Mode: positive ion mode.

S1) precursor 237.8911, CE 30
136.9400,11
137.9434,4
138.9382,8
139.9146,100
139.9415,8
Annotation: Reads as inorganic or metal-containing ion. tR 720 s.

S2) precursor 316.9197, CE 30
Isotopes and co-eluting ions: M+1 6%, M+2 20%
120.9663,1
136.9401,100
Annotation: Probably not a sample metabolite as such: salt cluster ion, C4H9O8PNaK2+. tR 723 s.

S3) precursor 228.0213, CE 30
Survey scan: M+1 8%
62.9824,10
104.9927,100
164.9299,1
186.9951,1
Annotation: Probably not a sample metabolite as such: salt cluster ion, C6H9NO4Na3+. tR 731 s.

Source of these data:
Sample origin: Mus musculus
Instrument: Thermo Q Exactive HF-X Orbitrap
Genotype: wild type
Treatment: fed (control)
Material: Liver
Extract: acetonitrile/methanol/water 4/4/2
Method: HILIC positive mode
Project: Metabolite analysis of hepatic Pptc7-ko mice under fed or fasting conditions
